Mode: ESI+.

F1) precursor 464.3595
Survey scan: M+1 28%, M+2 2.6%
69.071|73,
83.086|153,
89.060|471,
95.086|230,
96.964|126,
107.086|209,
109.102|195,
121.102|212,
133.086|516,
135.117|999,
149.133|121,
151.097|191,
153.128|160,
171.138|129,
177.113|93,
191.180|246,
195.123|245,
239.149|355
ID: Ion formula probably C24H50NO7+. This spectrum alone may not be enough to confirm it. Estimated probability 0.81. Eluted at 198 s. Energy setting: 27.5.
Assigned peaks: 239.149: C10H23O6+ | 195.123: C8H19O5+ | 191.180: C14H23+ | 171.138: C10H19O2+ | 153.128: C10H17O+ | 151.097: C6H15O4+ | 109.102: C8H13+ | 107.086: C8H11+ | 95.086: C7H11+ | 83.086: C6H11+ | 69.071: C5H9+
Chance of each structure for C24H46O7 [M+NH4]+: Tetraethylene glycol di(2-ethylhexanoate), CCCCC(CC)C(=O)OCCOCCOCCOCCOC(=O)C(CC)CCCC, p=48% | 2-[2-[2-(2-octanoyloxyethoxy)ethoxy]ethoxy]ethyl octanoate, CCCCCCCC(=O)OCCOCCOCCOCCOC(=O)CCCCCCC, p=3% | none of these, p=49%

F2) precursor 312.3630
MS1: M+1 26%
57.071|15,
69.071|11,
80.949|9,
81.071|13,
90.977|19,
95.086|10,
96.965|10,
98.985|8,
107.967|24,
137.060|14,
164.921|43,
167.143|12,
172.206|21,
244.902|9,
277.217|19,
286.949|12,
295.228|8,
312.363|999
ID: Ion formula probably C21H46N+. This spectrum alone may not be enough to confirm it. Eluted at 200 s. Energy setting: 27.5.

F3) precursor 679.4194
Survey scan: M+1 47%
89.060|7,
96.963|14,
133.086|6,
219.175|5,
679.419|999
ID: The ion is C39H60NaO8+. This ion alone may not settle the call. Estimated probability 0.92. Eluted at 200 s. Energy setting: 27.5.
Assigned peaks: 679.419: precursor | 219.175: C15H23O+

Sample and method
Sample origin: Homo sapiens
Mass spectrometer: Thermo Q Exactive Orbitrap
Study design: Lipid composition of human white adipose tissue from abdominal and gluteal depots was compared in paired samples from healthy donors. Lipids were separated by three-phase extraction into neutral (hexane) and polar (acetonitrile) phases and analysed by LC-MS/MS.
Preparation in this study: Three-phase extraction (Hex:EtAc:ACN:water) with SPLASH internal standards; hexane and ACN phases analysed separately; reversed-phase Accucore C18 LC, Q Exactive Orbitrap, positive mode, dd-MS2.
Clinical group: healthy
Material: adipose tissue
Extract: hexane phase (neutral lipids)
Sample: sample source: Gluteal WAT
Title: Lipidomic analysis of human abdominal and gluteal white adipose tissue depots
